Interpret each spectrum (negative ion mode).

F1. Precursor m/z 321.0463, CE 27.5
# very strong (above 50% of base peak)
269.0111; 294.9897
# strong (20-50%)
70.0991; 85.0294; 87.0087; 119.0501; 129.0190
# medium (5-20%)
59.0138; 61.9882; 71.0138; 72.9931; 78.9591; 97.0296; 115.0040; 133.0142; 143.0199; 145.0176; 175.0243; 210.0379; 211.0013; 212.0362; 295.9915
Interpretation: Ion formula probably C11H13O11-. Some main peaks are unassigned, so the spectrum may be mixed.

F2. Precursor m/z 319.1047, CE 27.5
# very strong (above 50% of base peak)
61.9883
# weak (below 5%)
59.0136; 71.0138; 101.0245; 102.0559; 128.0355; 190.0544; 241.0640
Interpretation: Ion formula probably C14H15N4O5-.
Fragment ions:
  59.0136 C2H3O2-

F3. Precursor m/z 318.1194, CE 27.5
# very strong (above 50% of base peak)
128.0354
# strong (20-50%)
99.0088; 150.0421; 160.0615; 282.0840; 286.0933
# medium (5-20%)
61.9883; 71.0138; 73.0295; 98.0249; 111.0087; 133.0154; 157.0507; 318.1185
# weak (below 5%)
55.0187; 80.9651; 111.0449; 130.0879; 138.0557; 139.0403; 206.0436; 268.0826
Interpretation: Ion formula probably C13H20NO8-.
Fragment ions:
  318.1185 precursor
  286.0933 C12H16NO7- (loss of CH4O)
  268.0826 C12H14NO6- (loss of CH6O2)
  160.0615 C6H10NO4-
  157.0507 C7H9O4-
  150.0421 C4H8NO5-
  138.0557 C7H8NO2-
  133.0154 C4H5O5-
  130.0879 C6H12NO2-
  128.0354 C5H6NO3-
  111.0087 C5H3O3-
  99.0088 C4H3O3-
  98.0249 C4H4NO2-
  73.0295 C3H5O2-
  71.0138 C3H3O2-

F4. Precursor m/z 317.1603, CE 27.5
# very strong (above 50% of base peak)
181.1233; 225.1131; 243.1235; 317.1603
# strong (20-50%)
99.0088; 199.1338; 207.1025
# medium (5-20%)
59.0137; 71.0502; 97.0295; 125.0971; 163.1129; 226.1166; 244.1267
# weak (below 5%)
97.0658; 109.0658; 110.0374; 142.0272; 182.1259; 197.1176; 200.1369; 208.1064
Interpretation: The ion is C15H25O7-.
Fragment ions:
  317.1603 precursor
  225.1131 C12H17O4- (loss of C3H8O3)
  207.1025 C12H15O3-
  199.1338 C11H19O3-
  181.1233 C11H17O2-
  163.1129 C11H15O-
  125.0971 C8H13O-
  99.0088 C4H3O3-
  97.0295 C5H5O2-
  71.0502 C4H7O-
  59.0137 C2H3O2-

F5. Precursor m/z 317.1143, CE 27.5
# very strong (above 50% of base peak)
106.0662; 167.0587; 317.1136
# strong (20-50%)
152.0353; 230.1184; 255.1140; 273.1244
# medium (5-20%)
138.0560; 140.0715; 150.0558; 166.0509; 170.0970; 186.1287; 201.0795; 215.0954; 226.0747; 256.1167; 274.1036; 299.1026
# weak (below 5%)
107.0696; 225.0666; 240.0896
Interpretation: C16H17N2O5-; most likely C16H18N2O5 as [M-H]-. No structure assigned.
Fragment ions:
  317.1136 precursor
  273.1244 C15H17N2O3- (loss of CO2)
  255.1140 C15H15N2O2- (loss of CH2O3)
  230.1184 C14H16NO2- (loss of C2HNO3)
  201.0795 C12H11NO2-•
  186.1287 C13H16N-
  167.0587 C8H9NO3-•
  166.0509 C8H8NO3-
  152.0353 C7H6NO3-
  150.0558 C8H8NO2-
  140.0715 C7H10NO2-
  138.0560 C7H8NO2-
  106.0662 C7H8N-

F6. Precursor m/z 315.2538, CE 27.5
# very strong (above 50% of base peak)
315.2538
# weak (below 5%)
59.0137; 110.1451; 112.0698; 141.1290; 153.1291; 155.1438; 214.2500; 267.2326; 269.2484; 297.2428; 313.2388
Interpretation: The ion is C18H35O4-.

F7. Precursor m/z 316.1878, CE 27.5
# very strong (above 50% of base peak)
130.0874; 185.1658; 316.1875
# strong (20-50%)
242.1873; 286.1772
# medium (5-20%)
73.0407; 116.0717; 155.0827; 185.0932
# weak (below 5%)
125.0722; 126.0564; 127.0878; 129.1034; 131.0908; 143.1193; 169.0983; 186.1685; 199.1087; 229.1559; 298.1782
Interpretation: Tentatively Ser-Val-Leu, CC(C)CC(NC(=O)C(NC(=O)C(N)CO)C(C)C)C(=O)O or a related isomer (C14H27N3O5, [M-H]-).
Fragment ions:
  316.1875 precursor
  286.1772 C13H24N3O4- (loss of CH2O)
  242.1873 C12H24N3O2- (loss of C2H2O3)
  185.1658 C10H21N2O-
  185.0932 C8H13N2O3-
  155.0827 C7H11N2O2-
  130.0874 C6H12NO2-
  126.0564 C6H8NO2-
  116.0717 C5H10NO2-
  73.0407 C2H5N2O-

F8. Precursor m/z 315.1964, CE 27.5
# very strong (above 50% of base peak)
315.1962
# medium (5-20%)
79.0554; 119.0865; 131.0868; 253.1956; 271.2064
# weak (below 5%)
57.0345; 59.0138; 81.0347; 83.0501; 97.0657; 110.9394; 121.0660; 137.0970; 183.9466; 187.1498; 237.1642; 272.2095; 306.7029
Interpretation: C20H27O3-; most likely C20H28O3 as [M-H]-. No structure assigned.
Fragment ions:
  315.1962 precursor
  187.1498 C14H19-
  137.0970 C9H13O-
  131.0868 C10H11-
  121.0660 C8H9O-
  119.0865 C9H11-
  97.0657 C6H9O-
  83.0501 C5H7O-
  81.0347 C5H5O-
  79.0554 C6H7-
  59.0138 C2H3O2-
  57.0345 C3H5O-
Possible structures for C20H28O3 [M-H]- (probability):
  0.30 5,6-epoxyretinoate, CC(C=CC12OC1(C)CCCC2(C)C)=CC=CC(C)=CC(=O)O
  0.17 CC(C=CC1=C(C)CC(O)CC1(C)C)=CC=CC(C)=CC(=O)O
  0.15 CC(C=CC=C(C)C1C=C2C(C)(C)CCCC2(C)O1)=CC(=O)O
  0.13 hydroxyretinoate, CC(C=CC1=C(C)C(O)CCC1(C)C)=CC=CC(C)=CC(=O)O
  0.25 other

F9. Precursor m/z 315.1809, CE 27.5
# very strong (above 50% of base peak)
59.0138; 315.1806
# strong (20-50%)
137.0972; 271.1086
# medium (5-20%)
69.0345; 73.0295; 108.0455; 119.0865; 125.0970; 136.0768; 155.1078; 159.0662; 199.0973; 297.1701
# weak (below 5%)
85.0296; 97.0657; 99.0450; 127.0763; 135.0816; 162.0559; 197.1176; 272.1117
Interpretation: Ion formula probably C16H27O6-.
Fragment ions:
  315.1806 precursor
  199.0973 C10H15O4-
  159.0662 C7H11O4-
  155.1078 C9H15O2-
  137.0972 C9H13O-
  135.0816 C9H11O-
  125.0970 C8H13O-
  119.0865 C9H11-
  97.0657 C6H9O-
  85.0296 C4H5O2-
  73.0295 C3H5O2-
  69.0345 C4H5O-
  59.0138 C2H3O2-

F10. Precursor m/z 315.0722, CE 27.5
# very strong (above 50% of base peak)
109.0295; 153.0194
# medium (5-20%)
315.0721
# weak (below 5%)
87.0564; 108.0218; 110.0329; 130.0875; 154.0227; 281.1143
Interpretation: Tentatively 2,3-dihydroxybenzoic acid 3-O-glucoside, O=C(O)c1cccc(OC2OC(CO)C(O)C(O)C2O)c1O or a related isomer (C13H16O9, [M-H]-). Likely class: Organooxygen compounds.
Fragment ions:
  315.0721 precursor
  153.0194 C7H5O4-
  109.0295 C6H5O2-
Possible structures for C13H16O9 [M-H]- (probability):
  0.18 2,3-dihydroxybenzoic acid 3-O-glucoside, O=C(O)c1cccc(OC2OC(CO)C(O)C(O)C2O)c1O
  0.09 Protocatechuic acid 3-glucoside, O=C(O)c1ccc(O)c(OC2OC(CO)C(O)C(O)C2O)c1
  0.06 Protocatechuic acid 4-O-beta-glucoside, O=C(O)c1ccc(OC2OC(CO)C(O)C(O)C2O)c(O)c1
  0.67 other

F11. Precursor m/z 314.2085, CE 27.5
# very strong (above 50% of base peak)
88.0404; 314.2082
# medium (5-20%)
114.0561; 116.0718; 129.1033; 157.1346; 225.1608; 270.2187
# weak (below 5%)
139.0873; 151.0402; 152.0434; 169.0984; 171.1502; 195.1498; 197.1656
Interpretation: C15H28N3O4-; most likely C15H29N3O4 as [M-H]-. No structure assigned. Likely class: Polypeptides.
Fragment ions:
  314.2082 precursor
  270.2187 C14H28N3O2- (loss of CO2)
  225.1608 C12H21N2O2- (loss of C3H7NO2)
  157.1346 C8H17N2O-
  129.1033 C6H13N2O-
  116.0718 C5H10NO2-
  114.0561 C5H8NO2-
  88.0404 C3H6NO2-
Possible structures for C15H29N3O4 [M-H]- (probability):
  0.13 Leu-Leu-Ala, CC(C)CC(N)C(=O)NC(CC(C)C)C(=O)NC(C)C(=O)O
  0.03 Ile-Leu-Ala, CCC(C)C(N)C(=O)NC(CC(C)C)C(=O)NC(C)C(=O)O
  0.84 other

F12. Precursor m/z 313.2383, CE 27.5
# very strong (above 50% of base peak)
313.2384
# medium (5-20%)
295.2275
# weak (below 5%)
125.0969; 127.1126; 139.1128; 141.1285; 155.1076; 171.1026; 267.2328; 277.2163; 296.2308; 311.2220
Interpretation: The ion is C18H33O4-.
Fragment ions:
  313.2384 precursor
  171.1026 C9H15O3-
  155.1076 C9H15O2-
  141.1285 C9H17O-
  139.1128 C9H15O-
  127.1126 C8H15O-
  125.0969 C8H13O-

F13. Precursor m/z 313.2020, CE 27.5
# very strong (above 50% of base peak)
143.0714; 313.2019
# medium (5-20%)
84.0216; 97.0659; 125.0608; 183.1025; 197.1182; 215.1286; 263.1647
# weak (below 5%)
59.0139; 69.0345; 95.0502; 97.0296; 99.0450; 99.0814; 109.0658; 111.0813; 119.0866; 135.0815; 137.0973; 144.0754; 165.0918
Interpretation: C17H29O5-; most likely C17H30O5 as [M-H]-. No structure assigned.
Fragment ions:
  313.2019 precursor
  215.1286 C11H19O4- (loss of C6H10O)
  197.1182 C11H17O3-
  183.1025 C10H15O3-
  165.0918 C10H13O2-
  143.0714 C7H11O3-
  137.0973 C9H13O-
  125.0608 C7H9O2-
  119.0866 C9H11-
  99.0814 C6H11O-
  99.0450 C5H7O2-
  97.0659 C6H9O-
  97.0296 C5H5O2-
  95.0502 C6H7O-
  59.0139 C2H3O2-
Possible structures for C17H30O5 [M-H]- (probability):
  0.07 CCC=CCC(O)C(C=CC(O)CCCCCC(=O)O)OC (in silico)
  0.93 other

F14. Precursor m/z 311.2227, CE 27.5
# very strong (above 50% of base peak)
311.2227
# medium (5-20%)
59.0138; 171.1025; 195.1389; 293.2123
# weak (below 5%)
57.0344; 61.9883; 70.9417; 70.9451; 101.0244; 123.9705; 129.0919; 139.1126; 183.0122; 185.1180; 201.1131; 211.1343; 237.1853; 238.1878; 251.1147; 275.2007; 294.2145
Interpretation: Ion formula probably C18H31O4-. This spectrum alone may not be enough to confirm it.
Fragment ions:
  311.2227 precursor
  293.2123 C18H29O3- (loss of H2O)
  211.1343 C12H19O3-
  201.1131 C10H17O4-
  195.1389 C12H19O2-
  185.1180 C10H17O3-
  171.1025 C9H15O3-
  139.1126 C9H15O-
  129.0919 C7H13O2-
  101.0244 C4H5O3-
  59.0138 C2H3O2-
  57.0344 C3H5O-

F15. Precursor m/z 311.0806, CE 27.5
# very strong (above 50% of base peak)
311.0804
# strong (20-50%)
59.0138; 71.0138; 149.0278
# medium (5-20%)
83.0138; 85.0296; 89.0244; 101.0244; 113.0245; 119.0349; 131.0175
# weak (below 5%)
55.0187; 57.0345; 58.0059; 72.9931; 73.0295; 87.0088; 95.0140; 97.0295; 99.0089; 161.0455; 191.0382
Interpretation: Ion formula probably C11H19O8S-.
Fragment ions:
  311.0804 precursor
  191.0382 C7H11O4S-
  149.0278 C5H9O3S-
  131.0175 C5H7O2S-
  119.0349 C4H7O4-
  113.0245 C5H5O3-
  101.0244 C4H5O3-
  99.0089 C4H3O3-
  95.0140 C5H3O2-
  89.0244 C3H5O3-
  87.0088 C3H3O3-
  85.0296 C4H5O2-
  83.0138 C4H3O2-
  73.0295 C3H5O2-
  71.0138 C3H3O2-
  59.0138 C2H3O2-

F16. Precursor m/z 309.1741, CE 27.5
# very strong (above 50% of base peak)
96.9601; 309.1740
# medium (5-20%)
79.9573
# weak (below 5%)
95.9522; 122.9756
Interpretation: Likely C12-ae1s (tentative), CCCCCCCCCCCCOCCOS(=O)(=O)O or a close isomer (C14H30O5S, [M-H]-).
Fragment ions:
  309.1740 precursor
  96.9601 HO4S-
Possible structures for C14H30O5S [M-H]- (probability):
  0.81 C12-ae1s (tentative), CCCCCCCCCCCCOCCOS(=O)(=O)O
  0.19 other

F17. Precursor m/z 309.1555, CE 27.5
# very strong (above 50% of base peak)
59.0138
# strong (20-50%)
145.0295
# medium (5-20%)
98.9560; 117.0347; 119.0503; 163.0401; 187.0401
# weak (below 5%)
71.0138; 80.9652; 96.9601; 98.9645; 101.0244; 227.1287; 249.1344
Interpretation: C13H25O8-; most likely C11H22O6 as [M+CH3COO]-. No structure assigned.
Fragment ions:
  163.0401 C9H7O3-
  145.0295 C9H5O2-
  119.0503 C8H7O-
  117.0347 C8H5O-
  59.0138 C2H3O2-

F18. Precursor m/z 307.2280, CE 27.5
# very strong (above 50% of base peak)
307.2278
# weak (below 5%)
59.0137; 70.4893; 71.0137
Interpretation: Ion formula probably C19H31O3-.
Fragment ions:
  307.2278 precursor
  71.0137 C3H3O2-
  59.0137 C2H3O2-

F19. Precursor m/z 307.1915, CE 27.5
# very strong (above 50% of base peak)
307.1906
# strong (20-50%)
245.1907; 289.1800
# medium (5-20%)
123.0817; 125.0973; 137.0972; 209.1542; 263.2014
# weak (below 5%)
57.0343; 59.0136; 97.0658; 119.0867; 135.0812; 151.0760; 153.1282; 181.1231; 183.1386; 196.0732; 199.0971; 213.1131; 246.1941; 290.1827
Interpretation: The ion is C18H27O4-.

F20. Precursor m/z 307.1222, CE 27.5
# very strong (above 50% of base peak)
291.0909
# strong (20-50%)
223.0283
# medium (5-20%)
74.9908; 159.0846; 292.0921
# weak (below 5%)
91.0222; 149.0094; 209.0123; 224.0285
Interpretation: Candidate ion formulas, none certain: C13H23O6S- (score 0.65, explains 64%); C16H20ClN2O2- (score 0.34, explains 51%). If right, neutral C13H24O6S, [M-H]-. Under C13H23O6S-: assigned ions: 291.0909 C12H19O6S-, 223.0283 C7H11O6S-, 159.0846 C8H15OS-, 74.9908 C2H3OS-.

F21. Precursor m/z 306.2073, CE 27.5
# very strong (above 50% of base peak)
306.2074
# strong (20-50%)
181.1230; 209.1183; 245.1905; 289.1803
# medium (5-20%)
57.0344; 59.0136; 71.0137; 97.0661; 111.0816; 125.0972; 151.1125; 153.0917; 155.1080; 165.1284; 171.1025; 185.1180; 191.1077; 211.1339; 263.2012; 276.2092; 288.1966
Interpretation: C18H28NO3-; most likely C18H29NO3 as [M-H]-. No structure assigned.
Fragment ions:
  306.2074 precursor
  211.1339 C12H19O3- (loss of C6H9N)
  209.1183 C12H17O3- (loss of C6H11N)
  191.1077 C12H15O2-
  185.1180 C10H17O3-
  181.1230 C11H17O2-
  171.1025 C9H15O3-
  165.1284 C11H17O-
  155.1080 C9H15O2-
  153.0917 C9H13O2-
  151.1125 C10H15O-
  125.0972 C8H13O-
  111.0816 C7H11O-
  97.0661 C6H9O-
  71.0137 C3H3O2-
  59.0136 C2H3O2-
  57.0344 C3H5O-

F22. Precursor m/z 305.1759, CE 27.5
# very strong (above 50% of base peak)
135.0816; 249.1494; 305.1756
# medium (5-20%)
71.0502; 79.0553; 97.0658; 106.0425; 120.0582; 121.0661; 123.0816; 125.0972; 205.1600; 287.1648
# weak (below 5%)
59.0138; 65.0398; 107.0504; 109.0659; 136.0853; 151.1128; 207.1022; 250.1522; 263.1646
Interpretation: A weak lead: FA 18:5;O2, C18H26O4, [M-H]-.
Fragment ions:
  305.1756 precursor
  249.1494 C15H21O3- (loss of C3H4O)
  205.1600 C14H21O-
  135.0816 C9H11O-
  125.0972 C8H13O-
  123.0816 C8H11O-
  121.0661 C8H9O-
  97.0658 C6H9O-
  79.0553 C6H7-
  71.0502 C4H7O-

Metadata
Source given for the study: Lycium chinense
Mass spectrometer: Q Exactive
Data set: Reference metabolome of Lycium chinense, several tissues, redundant spectra removed
